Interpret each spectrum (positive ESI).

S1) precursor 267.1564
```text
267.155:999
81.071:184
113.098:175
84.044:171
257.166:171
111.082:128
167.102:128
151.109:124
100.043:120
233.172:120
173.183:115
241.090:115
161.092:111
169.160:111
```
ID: Best ion formula, uncertain: C13H24NaO4+. Another ion of the same compound would help confirm this. tR 5.6 min.

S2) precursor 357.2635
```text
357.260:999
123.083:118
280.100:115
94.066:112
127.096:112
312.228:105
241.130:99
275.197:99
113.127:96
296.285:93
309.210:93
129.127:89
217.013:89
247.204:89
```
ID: Best ion formula, uncertain: C20H37O5+. This scan alone may not settle the call. tR 5.6 min.

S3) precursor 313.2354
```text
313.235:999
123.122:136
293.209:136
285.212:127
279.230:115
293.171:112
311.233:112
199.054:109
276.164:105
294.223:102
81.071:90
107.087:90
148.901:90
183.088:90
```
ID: Best ion formula, uncertain: C18H33O4+. This scan alone may not settle the call. tR 5.7 min.

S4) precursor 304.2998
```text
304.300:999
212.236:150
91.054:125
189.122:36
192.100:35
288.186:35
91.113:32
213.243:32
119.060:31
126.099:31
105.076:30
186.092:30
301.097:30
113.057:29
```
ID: Ion formula C21H38N+; adduct and structure open. tR 5.7 min.

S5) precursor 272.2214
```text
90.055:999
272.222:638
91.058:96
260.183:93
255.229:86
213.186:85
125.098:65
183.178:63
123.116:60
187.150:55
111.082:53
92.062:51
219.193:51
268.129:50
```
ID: Likely formula C15H29NO3 ([M+H]+, ion C15H30NO3+). tR 5.7 min.
Peaks:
m/z 272.222 precursor
m/z 213.186 C13H25O2+ (C2H5NO lost)
m/z 187.150 C14H19+ (CH11NO3 lost)
m/z 125.098 C8H13O+
m/z 123.116 C9H15+
m/z 111.082 C7H11O+
m/z 90.055 C3H8NO2+

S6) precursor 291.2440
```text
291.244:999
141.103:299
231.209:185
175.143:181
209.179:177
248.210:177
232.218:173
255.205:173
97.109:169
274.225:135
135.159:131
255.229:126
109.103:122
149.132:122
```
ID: Ion formula C18H31N2O+; adduct and structure open. This scan alone may not settle the call. tR 5.7 min.

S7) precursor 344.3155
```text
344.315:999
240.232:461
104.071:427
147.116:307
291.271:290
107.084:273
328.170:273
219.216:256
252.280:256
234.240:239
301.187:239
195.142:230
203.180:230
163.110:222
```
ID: Best ion formula, uncertain: C20H42NO3+. Much of the strong signal is not assigned to this ion. tR 5.7 min.

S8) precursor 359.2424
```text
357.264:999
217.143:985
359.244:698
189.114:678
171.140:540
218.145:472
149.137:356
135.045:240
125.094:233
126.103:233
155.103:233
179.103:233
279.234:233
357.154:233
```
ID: Small ions: 171.140 C10H19O2+. tR 5.7 min.

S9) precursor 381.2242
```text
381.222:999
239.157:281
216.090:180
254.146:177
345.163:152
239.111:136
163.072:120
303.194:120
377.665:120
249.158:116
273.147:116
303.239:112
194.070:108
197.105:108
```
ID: Best ion formula, uncertain: C19H34NaO6+. Another ion of the same compound would help confirm this. tR 5.8 min.

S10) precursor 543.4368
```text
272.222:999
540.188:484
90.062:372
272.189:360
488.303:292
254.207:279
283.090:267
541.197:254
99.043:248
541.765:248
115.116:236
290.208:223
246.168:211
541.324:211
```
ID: Ion formula C30H59N2O6+; adduct and structure open. This scan alone may not settle the call. Much of the strong signal is not assigned to this ion. tR 5.8 min.

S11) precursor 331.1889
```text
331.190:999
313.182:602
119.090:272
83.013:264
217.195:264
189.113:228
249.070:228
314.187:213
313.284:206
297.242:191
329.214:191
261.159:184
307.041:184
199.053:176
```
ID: Best ion formula, uncertain: C20H27O4+. This scan alone may not settle the call. Much of the strong signal is not assigned to this ion. tR 5.8 min.

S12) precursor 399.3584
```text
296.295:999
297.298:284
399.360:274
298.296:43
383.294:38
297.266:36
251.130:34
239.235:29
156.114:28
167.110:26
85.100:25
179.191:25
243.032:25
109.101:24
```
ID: [M+H]+ of C23H46N2O3; probably pendecamaine, CCCCCCCCCCCCCCCC(=O)NCCC[N+](C)(C)CC(=O)[O-] or a near isomer. tR 5.9 min.
Peaks:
m/z 399.360 precursor
m/z 296.295 C19H38NO+
Ranked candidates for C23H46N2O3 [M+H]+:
pendecamaine, CCCCCCCCCCCCCCCC(=O)NCCC[N+](C)(C)CC(=O)[O-] 0.77
other 0.23

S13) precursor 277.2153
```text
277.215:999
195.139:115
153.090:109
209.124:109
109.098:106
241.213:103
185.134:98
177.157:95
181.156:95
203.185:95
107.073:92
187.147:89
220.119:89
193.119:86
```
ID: Best ion formula, uncertain: C18H29O2+. This scan alone may not settle the call. tR 5.9 min.

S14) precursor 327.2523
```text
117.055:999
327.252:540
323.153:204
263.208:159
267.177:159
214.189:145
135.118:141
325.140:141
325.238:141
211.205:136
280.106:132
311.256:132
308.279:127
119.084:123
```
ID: Best ion formula, uncertain: C19H35O4+. This scan alone may not settle the call. tR 5.9 min.

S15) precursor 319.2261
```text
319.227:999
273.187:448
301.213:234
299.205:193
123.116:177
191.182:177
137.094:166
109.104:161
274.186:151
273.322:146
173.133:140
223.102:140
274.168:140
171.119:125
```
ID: Best ion formula, uncertain: C20H31O3+. tR 5.9 min.

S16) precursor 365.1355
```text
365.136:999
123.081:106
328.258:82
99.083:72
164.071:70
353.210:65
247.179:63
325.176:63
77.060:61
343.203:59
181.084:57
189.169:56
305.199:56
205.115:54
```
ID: Ion formula C20H22NaO5+; adduct and structure open. Another ion of the same compound would help confirm this. tR 5.9 min.

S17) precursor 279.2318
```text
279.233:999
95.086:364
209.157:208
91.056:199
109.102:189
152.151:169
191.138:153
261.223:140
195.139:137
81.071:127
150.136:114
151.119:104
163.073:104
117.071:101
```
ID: Ion formula C18H31O2+; adduct and structure open. tR 5.9 min.

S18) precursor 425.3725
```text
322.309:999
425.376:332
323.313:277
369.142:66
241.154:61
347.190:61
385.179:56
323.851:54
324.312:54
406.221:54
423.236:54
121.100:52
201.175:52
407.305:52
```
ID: Likely formula C25H48N2O3 ([M+H]+, ion C25H49N2O3+). Likely class: Carboxylic acids and derivatives. tR 6.0 min.
Peaks:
m/z 425.376 precursor
m/z 322.309 C21H40NO+
m/z 241.154 C12H21N2O3+
m/z 121.100 C9H13+
Ranked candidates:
CCCCCCCCC=CCCCCCCCC(=O)NCCC[N+](C)(C)CC(=O)[O-] as [M+H]+ 0.45
CCCCCCCCC=CCCCCCCCC(=O)NCCC[N+](C)(C)CC(=O)O as [M]+ 0.15
other 0.40

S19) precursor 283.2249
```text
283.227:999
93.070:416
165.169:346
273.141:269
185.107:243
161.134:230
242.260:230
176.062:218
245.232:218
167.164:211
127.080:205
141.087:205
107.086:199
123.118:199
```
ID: Best ion formula, uncertain: C17H31O3+. This scan alone may not settle the call. Much of the strong signal is not assigned to this ion. tR 6.0 min.

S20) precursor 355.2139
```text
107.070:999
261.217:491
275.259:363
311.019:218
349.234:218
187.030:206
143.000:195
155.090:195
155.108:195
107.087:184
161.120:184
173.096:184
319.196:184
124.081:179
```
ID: Best ion formula, uncertain: C16H35O6S+. This scan alone may not settle the call. Much of the strong signal is not assigned to this ion. tR 6.0 min.

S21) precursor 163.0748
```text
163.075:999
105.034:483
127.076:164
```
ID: Likely formula C10H10O2 ([M+H]+, ion C10H11O2+). This scan alone may not settle the call. tR 6.0 min.
Peaks:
m/z 163.075 precursor
m/z 105.034 C7H5O+ (C3H6O lost)
Ranked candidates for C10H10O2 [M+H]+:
Allyl benzoate, C=CCOC(=O)c1ccccc1 0.28
Benzoylacetone, CC(=O)CC(=O)c1ccccc1 0.08
1-(7-methoxycyclohepta-1,3,4,6-tetraen-1-yl)ethanone, COC1=CC=C=CC=C1C(C)=O 0.05
other 0.59

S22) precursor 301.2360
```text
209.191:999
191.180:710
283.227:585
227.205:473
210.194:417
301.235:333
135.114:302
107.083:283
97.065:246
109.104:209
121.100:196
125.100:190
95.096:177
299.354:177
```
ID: A weak lead: MG 14:1, C17H32O4, [M+H]+. This scan alone may not settle the call. tR 6.1 min.
Peaks:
m/z 301.235 precursor
m/z 283.227 C17H31O3+ (H2O lost)
m/z 209.191 C14H25O+ (C3H8O3 lost)
m/z 191.180 C14H23+
m/z 121.100 C9H13+
m/z 97.065 C6H9O+

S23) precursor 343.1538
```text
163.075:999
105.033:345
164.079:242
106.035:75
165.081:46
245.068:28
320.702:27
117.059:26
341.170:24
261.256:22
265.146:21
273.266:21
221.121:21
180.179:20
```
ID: [M+H]+ of C20H22O5; probably Di(propylene glycol) dibenzoate, CC(COCC(C)OC(=O)c1ccccc1)OC(=O)c1ccccc1 or a near isomer. This scan alone may not settle the call. tR 6.1 min.
Peaks:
m/z 163.075 C10H11O2+
m/z 105.033 C7H5O+
Ranked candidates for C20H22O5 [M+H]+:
Di(propylene glycol) dibenzoate, CC(COCC(C)OC(=O)c1ccccc1)OC(=O)c1ccccc1 0.42
3-(3-benzoyloxypropoxy)propyl benzoate, O=C(OCCCOCCCOC(=O)c1ccccc1)c1ccccc1 0.06
2-(2-benzoyloxypropoxy)propyl benzoate, CC(COC(=O)c1ccccc1)OCC(C)OC(=O)c1ccccc1 0.06
other 0.46

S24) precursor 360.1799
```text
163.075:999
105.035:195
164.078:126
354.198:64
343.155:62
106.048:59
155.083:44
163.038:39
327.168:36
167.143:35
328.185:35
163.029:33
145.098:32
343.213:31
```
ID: Ion formula C20H26NO5+; adduct and structure open. This scan alone may not settle the call. tR 6.1 min.
Peaks:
m/z 343.155 C20H23O5+ (NH3 lost)
m/z 163.075 C10H11O2+
m/z 106.048 C3H8NO3+
m/z 105.035 C7H5O+

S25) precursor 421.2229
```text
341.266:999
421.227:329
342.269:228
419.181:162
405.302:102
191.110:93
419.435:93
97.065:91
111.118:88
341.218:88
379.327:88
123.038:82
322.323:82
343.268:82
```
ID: Likely formula C18H38O7S ([M+Na]+, ion C18H38NaO7S+). Likely class: Organic sulfuric acids and derivatives. This scan alone may not settle the call. tR 6.2 min.
Peaks:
m/z 421.227 precursor
m/z 341.266 C18H38NaO4+ (SO3 lost)
m/z 191.110 C9H19O2S+
m/z 111.118 C8H15+
m/z 97.065 C6H9O+
Ranked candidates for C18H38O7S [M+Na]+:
2-[2-(2-dodecoxyethoxy)ethoxy]ethyl hydrogen sulfate, CCCCCCCCCCCCOCCOCCOCCOS(=O)(=O)O 0.37
other 0.63

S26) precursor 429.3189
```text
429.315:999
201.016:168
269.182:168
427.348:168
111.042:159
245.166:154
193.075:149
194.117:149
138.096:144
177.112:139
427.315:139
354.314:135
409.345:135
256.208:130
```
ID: Best ion formula, uncertain: C22H46NaO6+. Another ion of the same compound would help confirm this. Much of the strong signal is not assigned to this ion. tR 6.3 min.

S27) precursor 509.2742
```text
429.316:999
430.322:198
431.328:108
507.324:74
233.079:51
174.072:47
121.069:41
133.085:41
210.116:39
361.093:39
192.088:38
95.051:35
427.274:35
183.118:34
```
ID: [M+Na]+ of C22H46O9S; probably C12-alkyl-5-ethoxy-sulfate, CCCCCCCCCCCCOCCOCCOCCOCCOCCOS(=O)(=O)O or a near isomer. Another ion of the same compound would help confirm this. tR 6.3 min.
Peaks:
m/z 429.316 C22H46NaO6+ (SO3 lost)
m/z 133.085 C6H13O3+
m/z 121.069 C5H13OS+

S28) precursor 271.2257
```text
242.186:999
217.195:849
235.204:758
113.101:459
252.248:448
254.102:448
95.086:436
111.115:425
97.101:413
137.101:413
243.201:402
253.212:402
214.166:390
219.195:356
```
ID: Best ion formula, uncertain: C16H31O3+. Much of the strong signal is not assigned to this ion. tR 6.3 min.

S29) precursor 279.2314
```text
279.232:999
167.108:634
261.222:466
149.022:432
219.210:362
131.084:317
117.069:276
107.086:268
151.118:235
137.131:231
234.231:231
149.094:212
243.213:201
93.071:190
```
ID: Ion formula C18H31O2+; adduct and structure open. tR 6.3 min.
Peaks:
m/z 279.232 precursor
m/z 261.222 C18H29O+ (H2O lost)
m/z 243.213 C18H27+ (2 H2O lost)
m/z 219.210 C16H27+ (C2H4O2 lost)
m/z 167.108 C10H15O2+
m/z 149.094 C10H13O+
m/z 137.131 C10H17+
m/z 131.084 C10H11+
m/z 117.069 C9H9+
m/z 107.086 C8H11+
m/z 93.071 C7H9+

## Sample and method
Source: Homo sapiens
Instrument: maXis
This injection: clinical group: healthy; method: reverse phase C18, positive ESI, Maxis Impact II; material: skin swab, chest; time: Week 8
Study: Lululemon clothes study
